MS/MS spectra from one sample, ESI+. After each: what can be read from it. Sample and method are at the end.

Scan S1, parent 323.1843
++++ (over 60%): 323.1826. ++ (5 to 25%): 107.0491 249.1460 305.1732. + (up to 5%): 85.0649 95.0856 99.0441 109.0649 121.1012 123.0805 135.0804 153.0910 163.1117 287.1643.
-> Precursor loses H2O to 305.1732, 2 H2O to 287.1643. Fragments with one fitting formula: 121.1012 C9H13+, 95.0856 C7H11+. RT 159 s.

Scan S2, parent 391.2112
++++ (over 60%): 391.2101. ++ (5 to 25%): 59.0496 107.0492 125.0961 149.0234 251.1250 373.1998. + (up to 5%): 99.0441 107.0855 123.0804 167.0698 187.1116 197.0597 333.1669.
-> Tentative composition C20H32NaO6+. RT 159 s.
Fragment ions: m/z 59.0496 C3H7O+; m/z 99.0441 C5H7O2+; m/z 107.0492 C7H7O+; m/z 107.0855 C8H11+; m/z 123.0804 C8H11O+; m/z 125.0961 C8H13O+; m/z 149.0234 C8H5O3+; m/z 167.0698 C9H11O3+; m/z 187.1116 C13H15O+; m/z 197.0597 C13H9O2+ loss of C7H23NaO4; m/z 251.1250 C12H20NaO4+ loss of C8H12O2; m/z 333.1669 C17H26NaO5+ loss of C3H6O; m/z 373.1998 C20H30NaO5+ loss of H2O; m/z 391.2101 C20H32NaO6+ precursor

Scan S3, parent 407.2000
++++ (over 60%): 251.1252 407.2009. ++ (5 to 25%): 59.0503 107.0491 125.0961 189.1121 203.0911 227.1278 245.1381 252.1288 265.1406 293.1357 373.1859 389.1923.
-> Unassigned. RT 159 s.

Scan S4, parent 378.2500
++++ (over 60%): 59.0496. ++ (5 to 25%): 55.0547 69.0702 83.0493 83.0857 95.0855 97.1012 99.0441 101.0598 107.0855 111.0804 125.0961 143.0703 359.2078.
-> C18H36NO7+; most likely C18H32O7 as [M+NH4]+. No structure assigned. RT 159 s.
Fragment ions: m/z 55.0547 C4H7+; m/z 59.0496 C3H7O+; m/z 69.0702 C5H9+; m/z 83.0493 C5H7O+; m/z 83.0857 C6H11+; m/z 95.0855 C7H11+; m/z 97.1012 C7H13+; m/z 99.0441 C5H7O2+; m/z 101.0598 C5H9O2+; m/z 107.0855 C8H11+; m/z 111.0804 C7H11O+; m/z 125.0961 C8H13O+; m/z 143.0703 C7H11O3+

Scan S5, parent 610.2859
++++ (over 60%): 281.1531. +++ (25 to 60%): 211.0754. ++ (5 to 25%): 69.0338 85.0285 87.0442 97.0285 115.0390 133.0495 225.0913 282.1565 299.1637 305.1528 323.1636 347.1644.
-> [M+NH4]+ of C30H40O12; a weak lead is Aceroside III, OCC1(O)COC(OCC2OC(OC3CCCCc4ccc(O)c(c4)Oc4ccc(cc4)CC3)C(O)C(O)C2O)C1O or something close to it. RT 157 s.
Possible structures for C30H40O12 [M+NH4]+ (probability): Aceroside III, OCC1(O)COC(OCC2OC(OC3CCCCc4ccc(O)c(c4)Oc4ccc(cc4)CC3)C(O)C(O)C2O)C1O, p=34%; OCC1(O)COC(OCC2OC(OC3CCCCc4ccc(O)c(c4)Oc4cccc(c4)CC3)C(O)C(O)C2O)C1O, p=13%; other, p=53%
Fragment ions: m/z 69.0338 C4H5O+; m/z 85.0285 C4H5O2+; m/z 87.0442 C4H7O2+; m/z 97.0285 C5H5O2+; m/z 115.0390 C5H7O3+; m/z 133.0495 C5H9O4+; m/z 211.0754 C14H11O2+; m/z 225.0913 C15H13O2+; m/z 281.1531 C19H21O2+; m/z 299.1637 C19H23O3+; m/z 305.1528 C21H21O2+; m/z 323.1636 C21H23O3+

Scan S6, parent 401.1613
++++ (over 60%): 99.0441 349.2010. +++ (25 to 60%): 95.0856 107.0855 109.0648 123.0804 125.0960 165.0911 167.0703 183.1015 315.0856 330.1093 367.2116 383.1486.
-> Tentative composition C22H25O7+. RT 160 s.
Fragment ions: m/z 95.0856 C7H11+; m/z 99.0441 C5H7O2+; m/z 107.0855 C8H11+; m/z 109.0648 C7H9O+; m/z 123.0804 C8H11O+; m/z 125.0960 C8H13O+; m/z 165.0911 C10H13O2+; m/z 167.0703 C9H11O3+; m/z 183.1015 C10H15O3+; m/z 315.0856 C17H15O6+ loss of C5H10O; m/z 330.1093 C18H18O6+•; m/z 383.1486 C22H23O6+ loss of H2O

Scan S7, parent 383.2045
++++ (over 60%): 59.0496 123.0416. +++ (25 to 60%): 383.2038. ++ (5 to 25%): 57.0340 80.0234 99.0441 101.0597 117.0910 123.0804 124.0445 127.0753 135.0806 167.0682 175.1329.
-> Tentative composition C18H32NaO7+. This ion alone may not settle the call. RT 158 s.
Fragment ions: m/z 57.0340 C3H5O+; m/z 59.0496 C3H7O+; m/z 99.0441 C5H7O2+; m/z 101.0597 C5H9O2+; m/z 117.0910 C6H13O2+; m/z 123.0416 C5H8NaO2+; m/z 123.0804 C8H11O+; m/z 127.0753 C7H11O2+; m/z 135.0806 C9H11O+; m/z 167.0682 C7H12NaO3+; m/z 175.1329 C9H19O3+; m/z 383.2038 C18H32NaO7+ precursor

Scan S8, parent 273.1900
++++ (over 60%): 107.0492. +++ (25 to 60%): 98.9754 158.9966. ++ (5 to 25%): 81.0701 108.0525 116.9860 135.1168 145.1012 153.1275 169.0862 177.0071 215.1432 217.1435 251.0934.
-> Fragments with one fitting formula: 81.0701 C6H9+. RT 160 s.

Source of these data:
Source: Homo sapiens
Mass spectrometer: Q Exactive
Method: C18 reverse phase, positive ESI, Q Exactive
Extract: ethanol-water (9:1)
Time: day 6
Material: arm skin swab
Accession: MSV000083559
